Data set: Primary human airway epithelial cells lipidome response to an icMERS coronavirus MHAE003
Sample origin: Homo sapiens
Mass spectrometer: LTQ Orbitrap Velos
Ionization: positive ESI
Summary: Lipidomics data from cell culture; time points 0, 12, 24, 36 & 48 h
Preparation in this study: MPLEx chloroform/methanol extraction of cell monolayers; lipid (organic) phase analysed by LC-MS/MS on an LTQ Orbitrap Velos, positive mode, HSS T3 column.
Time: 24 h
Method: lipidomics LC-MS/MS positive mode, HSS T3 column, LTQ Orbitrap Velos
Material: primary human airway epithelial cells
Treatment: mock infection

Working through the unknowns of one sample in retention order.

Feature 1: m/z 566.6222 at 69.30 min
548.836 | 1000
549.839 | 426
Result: Likely inorganic or metal-containing ion. A better scan would help confirm this.

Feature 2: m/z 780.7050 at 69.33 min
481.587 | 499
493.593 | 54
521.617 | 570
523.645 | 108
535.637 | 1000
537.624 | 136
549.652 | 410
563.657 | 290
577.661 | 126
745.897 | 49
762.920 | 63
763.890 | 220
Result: Ion formula C48H94NO6+; adduct and structure open. A better scan would help confirm this.

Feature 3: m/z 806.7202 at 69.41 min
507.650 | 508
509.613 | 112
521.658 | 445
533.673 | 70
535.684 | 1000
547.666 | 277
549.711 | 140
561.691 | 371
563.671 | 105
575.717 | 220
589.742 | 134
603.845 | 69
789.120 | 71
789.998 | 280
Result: Ion formula C50H96NO6+; adduct and structure open. A better scan would help confirm this.

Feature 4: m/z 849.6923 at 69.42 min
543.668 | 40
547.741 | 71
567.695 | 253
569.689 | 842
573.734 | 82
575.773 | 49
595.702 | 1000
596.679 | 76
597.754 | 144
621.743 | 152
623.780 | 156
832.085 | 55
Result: Tentative composition C53H94NaO6+. A better scan would help confirm this.

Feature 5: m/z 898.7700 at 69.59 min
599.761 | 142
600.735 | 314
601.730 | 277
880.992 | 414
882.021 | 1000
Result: Tentative composition C57H102NO6+. The selected precursor is its M+2 isotope peak.

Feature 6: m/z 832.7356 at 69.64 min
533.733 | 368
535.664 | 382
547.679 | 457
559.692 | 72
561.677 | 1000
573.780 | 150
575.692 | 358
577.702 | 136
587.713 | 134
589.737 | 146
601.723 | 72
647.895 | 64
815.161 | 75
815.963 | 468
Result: Ion formula C52H98NO6+; adduct and structure open. A better scan would help confirm this.

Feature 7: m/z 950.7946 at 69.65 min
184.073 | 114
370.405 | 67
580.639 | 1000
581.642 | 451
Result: Tentative composition C57H108NO9+. A better scan would help confirm this.
Peaks:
  184.073: C9H12O4+•
  370.405: C24H52NO+
  580.639: C39H82NO+

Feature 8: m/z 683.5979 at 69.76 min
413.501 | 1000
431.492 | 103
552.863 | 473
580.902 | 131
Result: Tentative composition C42H83O4S+. A better scan would help confirm this. Some main peaks are unassigned, so the spectrum may be mixed.

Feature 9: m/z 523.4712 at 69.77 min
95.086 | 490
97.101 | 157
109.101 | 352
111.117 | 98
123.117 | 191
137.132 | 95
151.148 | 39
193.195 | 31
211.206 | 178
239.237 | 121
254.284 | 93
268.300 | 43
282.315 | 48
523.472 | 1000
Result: Tentative composition C33H63O4+.
Peaks:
  95.086: C7H11+
  97.101: C7H13+
  109.101: C8H13+
  111.117: C8H15+
  123.117: C9H15+
  137.132: C10H17+
  151.148: C11H19+
  193.195: C14H25+
  211.206: C14H27O+
  239.237: C16H31O+
  523.472: precursor

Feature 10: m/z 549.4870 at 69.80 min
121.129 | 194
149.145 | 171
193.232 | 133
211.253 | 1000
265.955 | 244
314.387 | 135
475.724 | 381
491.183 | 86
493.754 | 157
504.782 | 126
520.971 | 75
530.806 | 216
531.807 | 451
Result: Ion formula C35H65O4+; adduct and structure open. A better scan would help confirm this.

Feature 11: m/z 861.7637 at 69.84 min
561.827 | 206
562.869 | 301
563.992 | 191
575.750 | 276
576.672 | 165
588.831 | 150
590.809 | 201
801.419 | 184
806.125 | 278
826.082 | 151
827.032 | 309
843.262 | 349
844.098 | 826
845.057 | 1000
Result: Tentative composition C53H101N2O6+. This ion alone may not settle the call.

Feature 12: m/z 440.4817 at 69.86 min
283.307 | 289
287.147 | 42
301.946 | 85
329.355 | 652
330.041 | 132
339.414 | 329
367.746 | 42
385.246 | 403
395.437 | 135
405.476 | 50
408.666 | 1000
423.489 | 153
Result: Ion formula C29H62NO+; adduct and structure open. A better scan would help confirm this. Some main peaks are unassigned, so the spectrum may be mixed.

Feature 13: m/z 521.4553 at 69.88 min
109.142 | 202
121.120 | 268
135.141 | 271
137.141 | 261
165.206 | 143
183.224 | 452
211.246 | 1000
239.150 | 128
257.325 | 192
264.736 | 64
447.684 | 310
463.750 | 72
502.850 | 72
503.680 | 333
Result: Ion formula C33H61O4+; adduct and structure open. A better scan would help confirm this.

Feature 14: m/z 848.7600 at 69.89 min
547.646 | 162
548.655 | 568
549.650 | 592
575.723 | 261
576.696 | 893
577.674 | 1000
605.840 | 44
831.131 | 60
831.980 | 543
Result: Tentative composition C53H100NO6+. The selected precursor is its M+2 isotope peak.

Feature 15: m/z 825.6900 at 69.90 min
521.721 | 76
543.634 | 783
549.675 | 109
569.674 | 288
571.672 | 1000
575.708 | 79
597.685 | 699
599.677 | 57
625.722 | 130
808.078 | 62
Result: Tentative composition C51H94NaO6+. A better scan would help confirm this.

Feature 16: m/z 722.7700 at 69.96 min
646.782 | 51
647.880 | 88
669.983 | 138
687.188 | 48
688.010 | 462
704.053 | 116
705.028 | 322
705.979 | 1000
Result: Tentative composition C48H100NO2+. A better scan would help confirm this. Some main peaks are unassigned, so the spectrum may be mixed.

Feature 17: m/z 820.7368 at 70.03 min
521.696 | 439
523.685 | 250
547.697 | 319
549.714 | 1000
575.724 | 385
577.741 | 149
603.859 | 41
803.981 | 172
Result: Ion formula C51H98NO6+; adduct and structure open. A better scan would help confirm this.

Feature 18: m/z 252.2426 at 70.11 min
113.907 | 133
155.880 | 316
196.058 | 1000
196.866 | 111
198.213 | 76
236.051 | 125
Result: Ion formula C15H30N3+; adduct and structure open. A better scan would help confirm this. Some main peaks are unassigned, so the spectrum may be mixed.

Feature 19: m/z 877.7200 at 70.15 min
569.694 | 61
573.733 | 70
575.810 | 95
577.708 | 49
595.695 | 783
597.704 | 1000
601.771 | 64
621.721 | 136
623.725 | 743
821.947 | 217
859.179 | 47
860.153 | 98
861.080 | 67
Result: Ion formula C55H98NaO6+; adduct and structure open. A better scan would help confirm this.

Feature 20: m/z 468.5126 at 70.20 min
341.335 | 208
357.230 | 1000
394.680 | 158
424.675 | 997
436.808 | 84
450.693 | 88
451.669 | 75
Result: Ion formula C31H66NO+; adduct and structure open. A better scan would help confirm this.

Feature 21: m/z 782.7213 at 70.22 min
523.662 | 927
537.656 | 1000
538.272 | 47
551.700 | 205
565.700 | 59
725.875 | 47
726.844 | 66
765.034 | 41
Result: Ion formula C48H96NO6+; adduct and structure open. A better scan would help confirm this.

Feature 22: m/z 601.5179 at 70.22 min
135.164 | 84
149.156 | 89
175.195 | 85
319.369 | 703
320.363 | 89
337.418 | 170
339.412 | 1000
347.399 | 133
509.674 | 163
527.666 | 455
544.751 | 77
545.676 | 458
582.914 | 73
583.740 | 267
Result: Tentative composition C39H69O4+. A better scan would help confirm this.

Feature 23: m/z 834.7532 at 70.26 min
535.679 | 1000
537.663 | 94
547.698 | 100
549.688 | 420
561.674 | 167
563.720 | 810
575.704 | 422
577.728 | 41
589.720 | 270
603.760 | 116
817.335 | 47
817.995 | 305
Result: Ion formula C52H100NO6+; adduct and structure open. A better scan would help confirm this.

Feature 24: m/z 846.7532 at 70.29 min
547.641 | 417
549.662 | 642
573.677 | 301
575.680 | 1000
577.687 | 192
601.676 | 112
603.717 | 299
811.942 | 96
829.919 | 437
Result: Tentative composition C53H100NO6+.

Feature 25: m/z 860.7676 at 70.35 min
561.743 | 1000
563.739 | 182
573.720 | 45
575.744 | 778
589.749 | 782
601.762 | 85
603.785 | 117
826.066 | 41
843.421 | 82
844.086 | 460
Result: Ion formula C54H102NO6+; adduct and structure open. A better scan would help confirm this.

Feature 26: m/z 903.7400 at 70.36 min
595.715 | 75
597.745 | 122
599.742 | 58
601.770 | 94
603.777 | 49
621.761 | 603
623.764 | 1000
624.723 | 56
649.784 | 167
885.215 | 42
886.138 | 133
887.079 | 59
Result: Ion formula C57H100NaO6+; adduct and structure open. A better scan would help confirm this.

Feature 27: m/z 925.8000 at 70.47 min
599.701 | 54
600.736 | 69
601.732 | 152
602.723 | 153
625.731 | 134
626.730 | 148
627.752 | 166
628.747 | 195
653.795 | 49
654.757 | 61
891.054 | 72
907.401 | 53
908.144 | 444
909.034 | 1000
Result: Tentative composition C59H106NO6+. The selected precursor is its M+1 isotope peak.

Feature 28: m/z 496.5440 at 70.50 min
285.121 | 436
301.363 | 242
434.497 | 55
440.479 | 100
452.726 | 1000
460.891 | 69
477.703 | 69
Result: Ion formula C33H70NO+; adduct and structure open. A better scan would help confirm this.

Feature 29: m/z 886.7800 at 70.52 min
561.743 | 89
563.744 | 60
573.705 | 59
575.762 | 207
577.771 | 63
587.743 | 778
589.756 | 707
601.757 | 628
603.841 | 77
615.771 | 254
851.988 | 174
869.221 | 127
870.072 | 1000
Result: Tentative composition C56H104NO6+. A better scan would help confirm this.
